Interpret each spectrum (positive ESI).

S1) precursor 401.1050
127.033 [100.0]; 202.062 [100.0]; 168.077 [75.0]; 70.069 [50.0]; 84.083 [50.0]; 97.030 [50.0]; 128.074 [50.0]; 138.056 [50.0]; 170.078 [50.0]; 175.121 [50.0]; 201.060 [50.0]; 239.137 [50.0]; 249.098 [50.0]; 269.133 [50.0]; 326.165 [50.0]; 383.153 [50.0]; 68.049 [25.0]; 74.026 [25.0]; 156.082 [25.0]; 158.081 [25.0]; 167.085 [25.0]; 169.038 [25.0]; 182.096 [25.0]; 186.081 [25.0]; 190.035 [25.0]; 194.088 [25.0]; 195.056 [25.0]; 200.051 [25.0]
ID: Tentative composition C14H21N6O4S2+. The call may need more than this one scan. (p = 0.62) The spectrum may be mixed. It comes off at 419 s.
Candidates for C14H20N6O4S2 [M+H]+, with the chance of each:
- ovothiol A disulfide, Cn1cnc(SSc2ncn(C)c2CC(N)C(=O)O)c1CC(N)C(=O)O, p=0.24
- Cn1cnc(CC(N)C(=O)O)c1SSc1c(CC(N)C(=O)O)ncn1C, p=0.08
- none of these, p=0.68
Fragment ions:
- m/z 68.049 C4H6N+
- m/z 97.030 C5H5O2+
- m/z 127.033 C5H7N2S+
- m/z 138.056 C7H8NO2+
- m/z 156.082 C11H10N+
- m/z 175.121 C6H15N4O2+
- m/z 194.088 C7H16NO3S+
- m/z 200.051 C7H10N3O2S+

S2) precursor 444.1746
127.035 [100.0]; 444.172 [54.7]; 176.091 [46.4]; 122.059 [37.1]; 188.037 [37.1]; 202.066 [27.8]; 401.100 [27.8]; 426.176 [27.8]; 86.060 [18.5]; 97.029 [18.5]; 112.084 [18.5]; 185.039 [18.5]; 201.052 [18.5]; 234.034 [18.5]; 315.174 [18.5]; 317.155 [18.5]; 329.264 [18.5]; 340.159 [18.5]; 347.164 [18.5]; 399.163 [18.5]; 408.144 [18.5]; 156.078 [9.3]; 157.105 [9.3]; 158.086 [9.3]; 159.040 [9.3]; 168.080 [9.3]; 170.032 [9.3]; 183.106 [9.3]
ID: Small ions: 86.060 C4H8NO+. Formula candidates: C22H26N3O7+ (score 0.13, explains 72%). It comes off at 419 s.

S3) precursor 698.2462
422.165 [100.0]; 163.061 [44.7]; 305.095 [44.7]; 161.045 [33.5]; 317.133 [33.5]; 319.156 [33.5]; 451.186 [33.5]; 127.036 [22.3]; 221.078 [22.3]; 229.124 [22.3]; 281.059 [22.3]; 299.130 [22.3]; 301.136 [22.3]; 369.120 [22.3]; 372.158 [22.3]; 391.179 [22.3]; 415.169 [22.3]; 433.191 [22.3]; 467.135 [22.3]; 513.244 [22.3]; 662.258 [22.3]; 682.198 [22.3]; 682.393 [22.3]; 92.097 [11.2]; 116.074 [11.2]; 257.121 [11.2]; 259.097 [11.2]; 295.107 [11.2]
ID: Formula candidates: C26H45NNaO19+ (score 0.12, explains 91%). It comes off at 419 s.

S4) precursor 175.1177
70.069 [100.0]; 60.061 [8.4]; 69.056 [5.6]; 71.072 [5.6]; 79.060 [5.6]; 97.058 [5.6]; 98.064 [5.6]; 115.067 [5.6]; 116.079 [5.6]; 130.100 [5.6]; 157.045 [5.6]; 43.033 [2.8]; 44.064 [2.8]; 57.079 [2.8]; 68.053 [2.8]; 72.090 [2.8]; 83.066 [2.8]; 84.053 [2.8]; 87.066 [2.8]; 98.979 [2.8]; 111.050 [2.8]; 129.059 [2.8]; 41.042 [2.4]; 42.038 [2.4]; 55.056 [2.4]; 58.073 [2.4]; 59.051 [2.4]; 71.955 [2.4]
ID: Tentative composition C6H15N4O2+. Some main peaks are unassigned, so the spectrum may be mixed. It comes off at 420 s.

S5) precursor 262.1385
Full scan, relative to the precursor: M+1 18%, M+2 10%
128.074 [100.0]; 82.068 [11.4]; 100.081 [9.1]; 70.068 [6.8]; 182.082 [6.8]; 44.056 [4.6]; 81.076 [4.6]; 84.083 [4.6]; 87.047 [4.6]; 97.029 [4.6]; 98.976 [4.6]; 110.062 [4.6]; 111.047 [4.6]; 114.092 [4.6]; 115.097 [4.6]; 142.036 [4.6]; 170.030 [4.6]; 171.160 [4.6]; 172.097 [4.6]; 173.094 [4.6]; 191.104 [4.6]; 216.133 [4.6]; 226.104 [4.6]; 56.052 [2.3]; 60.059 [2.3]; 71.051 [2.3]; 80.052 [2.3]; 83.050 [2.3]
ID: Tentative composition C10H20N3O5+. The call may need more than this one scan. Some main peaks are unassigned, so the spectrum may be mixed. It comes off at 420 s.

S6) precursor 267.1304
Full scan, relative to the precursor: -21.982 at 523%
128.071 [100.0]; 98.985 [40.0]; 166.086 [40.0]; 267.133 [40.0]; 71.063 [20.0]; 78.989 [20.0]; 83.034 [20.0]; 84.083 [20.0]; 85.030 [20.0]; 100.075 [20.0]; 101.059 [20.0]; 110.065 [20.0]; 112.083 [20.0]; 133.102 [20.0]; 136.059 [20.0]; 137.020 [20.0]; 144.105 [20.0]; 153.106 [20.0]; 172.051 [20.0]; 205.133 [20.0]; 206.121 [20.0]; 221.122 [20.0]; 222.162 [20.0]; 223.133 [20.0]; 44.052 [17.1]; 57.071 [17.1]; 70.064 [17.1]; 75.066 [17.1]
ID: Small ions: 84.083 C5H10N+, 70.064 C4H8N+, 57.071 C4H9+. Possible markers: 84.083 (lysine or pipecolate immonium), 70.064 (proline immonium). It comes off at 420 s.

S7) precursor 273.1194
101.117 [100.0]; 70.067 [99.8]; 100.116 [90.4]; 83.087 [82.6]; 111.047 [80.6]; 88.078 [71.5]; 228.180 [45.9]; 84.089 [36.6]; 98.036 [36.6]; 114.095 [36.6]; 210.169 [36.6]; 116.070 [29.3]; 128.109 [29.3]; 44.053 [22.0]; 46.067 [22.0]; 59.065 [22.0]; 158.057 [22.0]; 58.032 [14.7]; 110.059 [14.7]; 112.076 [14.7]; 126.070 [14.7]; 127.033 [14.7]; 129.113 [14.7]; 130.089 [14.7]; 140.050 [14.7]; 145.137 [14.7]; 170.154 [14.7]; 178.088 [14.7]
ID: Small ions: 129.113 C5H13N4+, 88.078 C4H10NO+, 83.087 C6H11+, 70.067 C4H8N+, 46.067 C2H8N+. Possible markers: 70.067 (proline immonium). It comes off at 420 s.

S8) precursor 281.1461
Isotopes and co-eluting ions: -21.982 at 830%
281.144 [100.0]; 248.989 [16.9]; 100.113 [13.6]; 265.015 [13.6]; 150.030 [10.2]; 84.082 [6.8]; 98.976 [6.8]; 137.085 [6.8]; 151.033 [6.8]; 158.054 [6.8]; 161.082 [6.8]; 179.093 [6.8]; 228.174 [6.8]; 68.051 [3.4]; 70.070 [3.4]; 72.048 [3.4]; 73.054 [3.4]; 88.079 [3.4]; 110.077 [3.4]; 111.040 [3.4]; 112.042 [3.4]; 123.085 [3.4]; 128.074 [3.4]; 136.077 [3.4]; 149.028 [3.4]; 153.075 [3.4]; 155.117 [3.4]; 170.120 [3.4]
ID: Small ions: 100.113 C6H14N+, 84.082 C5H10N+, 68.051 C4H6N+. Possible markers: 84.082 (lysine or pipecolate immonium). It comes off at 420 s.

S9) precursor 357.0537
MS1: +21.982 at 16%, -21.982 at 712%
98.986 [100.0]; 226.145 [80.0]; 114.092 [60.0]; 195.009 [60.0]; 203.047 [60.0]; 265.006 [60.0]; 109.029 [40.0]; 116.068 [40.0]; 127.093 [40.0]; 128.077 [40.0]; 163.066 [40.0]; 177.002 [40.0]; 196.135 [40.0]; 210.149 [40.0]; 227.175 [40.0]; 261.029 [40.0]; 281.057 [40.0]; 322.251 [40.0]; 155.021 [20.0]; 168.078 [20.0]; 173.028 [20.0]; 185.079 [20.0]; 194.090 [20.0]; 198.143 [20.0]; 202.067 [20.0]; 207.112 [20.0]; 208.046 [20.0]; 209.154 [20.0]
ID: Composition C9H19NaO11P+; not identified further. This ion alone may not settle the call. It comes off at 420 s.

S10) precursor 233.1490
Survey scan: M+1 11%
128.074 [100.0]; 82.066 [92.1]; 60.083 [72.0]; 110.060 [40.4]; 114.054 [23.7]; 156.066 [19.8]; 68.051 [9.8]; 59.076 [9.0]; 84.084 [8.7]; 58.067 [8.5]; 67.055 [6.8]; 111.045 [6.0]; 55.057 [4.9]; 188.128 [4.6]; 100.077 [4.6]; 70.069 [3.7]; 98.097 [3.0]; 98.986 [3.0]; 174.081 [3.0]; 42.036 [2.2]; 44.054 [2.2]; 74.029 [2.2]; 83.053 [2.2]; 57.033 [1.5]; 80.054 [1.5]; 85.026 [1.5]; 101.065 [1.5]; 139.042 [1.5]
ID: Composition C10H21N2O4+; not identified further. (p = 1.00). It comes off at 421 s.
Fragment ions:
- m/z 58.067 C3H8N+
- m/z 67.055 C5H7+
- m/z 68.051 C4H6N+
- m/z 82.066 C5H8N+
- m/z 100.077 C5H10NO+
- m/z 110.060 C6H8NO+
- m/z 111.045 C6H7O2+
- m/z 114.054 C5H8NO2+
- m/z 156.066 C7H10NO3+ (C3H11NO lost)

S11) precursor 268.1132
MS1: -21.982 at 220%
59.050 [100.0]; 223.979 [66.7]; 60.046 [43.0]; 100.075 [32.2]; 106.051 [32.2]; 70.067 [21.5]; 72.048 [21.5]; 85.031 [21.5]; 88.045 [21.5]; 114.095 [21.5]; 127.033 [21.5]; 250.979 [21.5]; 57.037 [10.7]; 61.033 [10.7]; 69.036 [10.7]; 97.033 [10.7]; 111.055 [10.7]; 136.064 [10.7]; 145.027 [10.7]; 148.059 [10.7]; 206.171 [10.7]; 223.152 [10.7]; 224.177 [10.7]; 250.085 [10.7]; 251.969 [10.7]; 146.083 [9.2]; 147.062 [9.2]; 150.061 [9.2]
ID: Small ions: 106.051 C3H8NO3+, 70.067 C4H8N+, 60.046 C2H6NO+, 59.050 C3H7O+. Possible markers: 70.067 (proline immonium). It comes off at 421 s.

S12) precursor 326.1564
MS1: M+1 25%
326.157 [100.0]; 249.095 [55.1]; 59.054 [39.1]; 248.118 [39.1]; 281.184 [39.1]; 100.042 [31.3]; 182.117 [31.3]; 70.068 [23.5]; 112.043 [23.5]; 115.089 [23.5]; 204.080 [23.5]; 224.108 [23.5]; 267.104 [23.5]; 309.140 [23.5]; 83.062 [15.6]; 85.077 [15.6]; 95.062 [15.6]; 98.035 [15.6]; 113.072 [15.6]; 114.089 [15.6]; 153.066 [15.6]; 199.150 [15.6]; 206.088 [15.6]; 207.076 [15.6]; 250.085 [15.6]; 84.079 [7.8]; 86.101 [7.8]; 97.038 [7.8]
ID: Small ions: 113.072 C5H9N2O+, 100.042 C4H6NO2+, 95.062 C5H7N2+, 85.077 C4H9N2+, 83.062 C4H7N2+. It comes off at 421 s.

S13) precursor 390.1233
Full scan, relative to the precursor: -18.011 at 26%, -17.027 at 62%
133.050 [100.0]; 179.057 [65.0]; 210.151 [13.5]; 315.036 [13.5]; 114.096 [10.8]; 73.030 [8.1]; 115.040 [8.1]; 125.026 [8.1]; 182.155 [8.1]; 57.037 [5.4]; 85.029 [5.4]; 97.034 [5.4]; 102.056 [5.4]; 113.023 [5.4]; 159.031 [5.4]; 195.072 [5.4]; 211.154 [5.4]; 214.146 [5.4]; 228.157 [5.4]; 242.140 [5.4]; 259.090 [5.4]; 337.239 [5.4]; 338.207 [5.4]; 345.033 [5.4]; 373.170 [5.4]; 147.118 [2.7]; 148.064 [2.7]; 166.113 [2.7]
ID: Small ions: 102.056 C4H8NO2+, 73.030 C3H5O2+. It comes off at 421 s.

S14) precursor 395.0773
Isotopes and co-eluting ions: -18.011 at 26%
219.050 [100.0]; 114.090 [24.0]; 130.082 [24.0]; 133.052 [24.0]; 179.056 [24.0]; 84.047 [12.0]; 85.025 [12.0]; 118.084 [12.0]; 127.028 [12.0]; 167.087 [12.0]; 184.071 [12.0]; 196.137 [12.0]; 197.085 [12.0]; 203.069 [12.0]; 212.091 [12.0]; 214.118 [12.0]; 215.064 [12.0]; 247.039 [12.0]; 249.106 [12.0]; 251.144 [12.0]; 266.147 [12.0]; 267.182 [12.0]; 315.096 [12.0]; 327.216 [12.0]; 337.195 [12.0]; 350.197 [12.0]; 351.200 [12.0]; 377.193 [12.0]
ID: Precursor loses C6H8O6 to 219.050. It comes off at 421 s.

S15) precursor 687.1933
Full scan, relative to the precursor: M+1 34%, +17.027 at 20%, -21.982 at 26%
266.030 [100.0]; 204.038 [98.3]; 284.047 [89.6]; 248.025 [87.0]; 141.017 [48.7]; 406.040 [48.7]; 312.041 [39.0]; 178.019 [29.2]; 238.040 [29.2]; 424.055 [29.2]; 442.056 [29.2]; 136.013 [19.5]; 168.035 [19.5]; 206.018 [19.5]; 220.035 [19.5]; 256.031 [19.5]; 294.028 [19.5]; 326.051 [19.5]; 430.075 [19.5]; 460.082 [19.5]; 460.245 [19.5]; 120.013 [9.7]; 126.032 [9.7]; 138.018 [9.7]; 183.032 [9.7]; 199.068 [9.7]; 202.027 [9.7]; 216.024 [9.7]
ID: Tentative composition C24H40NaO21+. This ion alone may not settle the call. (p = 0.81). It comes off at 421 s.
Fragment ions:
- m/z 141.017 C4H6NaO4+
- m/z 183.032 C8H7O5+

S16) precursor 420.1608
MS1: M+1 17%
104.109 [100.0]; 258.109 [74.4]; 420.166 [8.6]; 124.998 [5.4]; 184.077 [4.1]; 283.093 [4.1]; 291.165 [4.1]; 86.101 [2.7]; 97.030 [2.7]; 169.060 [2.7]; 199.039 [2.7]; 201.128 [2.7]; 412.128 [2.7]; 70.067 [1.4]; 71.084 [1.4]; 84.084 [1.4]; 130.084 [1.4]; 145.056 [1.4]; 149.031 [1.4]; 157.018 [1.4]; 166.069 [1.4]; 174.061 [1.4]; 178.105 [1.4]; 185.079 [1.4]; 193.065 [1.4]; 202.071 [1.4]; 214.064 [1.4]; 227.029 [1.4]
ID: Small ions: 104.109 C5H14NO+. Possible markers: 104.109 (choline). It comes off at 422 s.

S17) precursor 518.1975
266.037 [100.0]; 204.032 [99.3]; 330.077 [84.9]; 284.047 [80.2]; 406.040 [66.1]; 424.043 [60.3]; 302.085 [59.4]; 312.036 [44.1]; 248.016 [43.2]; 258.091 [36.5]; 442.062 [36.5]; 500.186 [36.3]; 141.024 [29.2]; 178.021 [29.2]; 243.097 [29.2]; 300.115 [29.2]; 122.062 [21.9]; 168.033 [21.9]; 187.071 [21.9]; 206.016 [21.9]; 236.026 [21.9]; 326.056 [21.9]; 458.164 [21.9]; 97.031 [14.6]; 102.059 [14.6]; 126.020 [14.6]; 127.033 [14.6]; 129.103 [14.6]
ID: Small ions: 126.020 C5H4NO3+. It comes off at 422 s.

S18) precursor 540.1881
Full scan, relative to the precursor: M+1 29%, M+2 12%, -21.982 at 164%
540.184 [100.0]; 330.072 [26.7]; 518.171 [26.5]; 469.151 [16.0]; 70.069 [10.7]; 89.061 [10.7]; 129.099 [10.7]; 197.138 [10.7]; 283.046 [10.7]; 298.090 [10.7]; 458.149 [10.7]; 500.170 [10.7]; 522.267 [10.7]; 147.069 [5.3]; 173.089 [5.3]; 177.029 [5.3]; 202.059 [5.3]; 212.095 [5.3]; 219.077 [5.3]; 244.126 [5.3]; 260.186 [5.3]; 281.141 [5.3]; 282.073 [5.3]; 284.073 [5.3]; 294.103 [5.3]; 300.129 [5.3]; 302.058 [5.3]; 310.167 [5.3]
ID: Small ions: 89.061 C4H9O2+. Possible markers: 89.061 (polyethylene glycol unit). It comes off at 422 s.

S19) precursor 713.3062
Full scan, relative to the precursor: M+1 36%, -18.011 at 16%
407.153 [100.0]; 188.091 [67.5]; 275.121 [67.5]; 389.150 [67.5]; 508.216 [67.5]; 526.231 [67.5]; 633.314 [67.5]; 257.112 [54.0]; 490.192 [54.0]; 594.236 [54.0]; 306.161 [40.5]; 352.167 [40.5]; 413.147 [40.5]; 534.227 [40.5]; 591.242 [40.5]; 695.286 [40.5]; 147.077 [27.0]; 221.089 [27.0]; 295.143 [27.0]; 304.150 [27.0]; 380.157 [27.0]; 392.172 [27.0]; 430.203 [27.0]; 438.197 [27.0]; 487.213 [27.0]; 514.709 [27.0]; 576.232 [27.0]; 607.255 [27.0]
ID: No confident match or formula. It comes off at 422 s.

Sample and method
Source: Haliotis discus hannai
MS platform: ABI Sciex 5600 TripleTOF
Acclimation: 30 °C for 62 days
Method: positive ion mode, HILIC
Treatment: 31 °C acute heat for 3 hours
Material: hepatopancreas
This injection: chromatography: HILIC; Acquity UPLC BEH Amide (100 x 2.1mm, 1.7µm); heat exposure: group H exposure to 31°C for 3hours
Title: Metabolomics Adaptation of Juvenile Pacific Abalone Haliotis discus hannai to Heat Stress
